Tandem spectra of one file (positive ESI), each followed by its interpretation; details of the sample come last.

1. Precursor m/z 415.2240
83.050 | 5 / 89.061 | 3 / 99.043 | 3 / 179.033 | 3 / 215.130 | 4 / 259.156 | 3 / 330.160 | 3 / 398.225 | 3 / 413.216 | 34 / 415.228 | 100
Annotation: Low-mass fragments fit 83.050 C5H7O+. No formula scored well. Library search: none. Eluted at 225 s.

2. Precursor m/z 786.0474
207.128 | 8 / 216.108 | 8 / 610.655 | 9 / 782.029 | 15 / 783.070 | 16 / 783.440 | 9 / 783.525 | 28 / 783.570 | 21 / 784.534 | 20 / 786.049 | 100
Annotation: No formula scored well. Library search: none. Eluted at 567 s.

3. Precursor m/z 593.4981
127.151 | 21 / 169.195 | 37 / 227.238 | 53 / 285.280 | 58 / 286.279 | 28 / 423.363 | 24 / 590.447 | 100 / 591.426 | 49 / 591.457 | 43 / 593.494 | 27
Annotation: Low-mass fragments fit 169.195 C12H25+. No formula scored well. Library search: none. Eluted at 503 s.

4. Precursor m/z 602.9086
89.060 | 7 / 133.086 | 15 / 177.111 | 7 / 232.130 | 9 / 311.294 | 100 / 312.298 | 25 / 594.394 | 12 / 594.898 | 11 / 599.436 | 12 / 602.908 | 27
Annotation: Low-mass fragments fit 133.086 C6H13O3+, 89.060 C4H9O2+. No formula scored well. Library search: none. Eluted at 461 s.

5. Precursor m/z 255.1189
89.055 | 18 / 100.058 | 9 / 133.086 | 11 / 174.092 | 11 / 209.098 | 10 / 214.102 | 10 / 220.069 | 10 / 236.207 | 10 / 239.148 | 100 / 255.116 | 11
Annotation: No formula scored well. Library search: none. Eluted at 55 s.

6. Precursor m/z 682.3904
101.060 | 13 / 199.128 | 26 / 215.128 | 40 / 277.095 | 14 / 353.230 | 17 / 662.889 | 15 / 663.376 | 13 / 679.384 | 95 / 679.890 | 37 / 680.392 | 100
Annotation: Low-mass fragments fit 101.060 C5H9O2+. No formula scored well. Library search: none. Eluted at 244 s.

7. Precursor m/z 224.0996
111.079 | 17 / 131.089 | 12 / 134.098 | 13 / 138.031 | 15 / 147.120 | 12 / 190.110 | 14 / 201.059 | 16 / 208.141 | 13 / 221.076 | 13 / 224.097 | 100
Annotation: Ion formula probably C12H15O4+. The selected precursor is its M+1 isotope peak. Eluted at 88 s.

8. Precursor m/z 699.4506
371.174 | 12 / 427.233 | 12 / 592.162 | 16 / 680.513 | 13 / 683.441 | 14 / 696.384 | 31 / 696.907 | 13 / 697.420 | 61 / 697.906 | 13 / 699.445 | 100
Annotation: No formula scored well. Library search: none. Eluted at 350 s.

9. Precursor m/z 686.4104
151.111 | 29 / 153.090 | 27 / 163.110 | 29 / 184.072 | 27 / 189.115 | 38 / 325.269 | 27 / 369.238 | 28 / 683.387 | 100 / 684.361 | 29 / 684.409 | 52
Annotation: Ion formula probably C35H60NO12+. Eluted at 334 s.

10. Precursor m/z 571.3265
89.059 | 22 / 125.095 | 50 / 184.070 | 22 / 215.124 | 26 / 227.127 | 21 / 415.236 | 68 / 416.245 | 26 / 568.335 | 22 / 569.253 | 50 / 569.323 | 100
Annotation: Low-mass fragments fit 89.059 C4H9O2+. No formula scored well. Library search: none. Eluted at 270 s.

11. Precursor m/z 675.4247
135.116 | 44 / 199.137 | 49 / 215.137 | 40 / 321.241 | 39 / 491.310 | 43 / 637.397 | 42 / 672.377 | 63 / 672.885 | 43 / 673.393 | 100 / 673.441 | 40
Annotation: Low-mass fragments fit 135.116 C10H15+. No formula scored well. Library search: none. Eluted at 336 s.
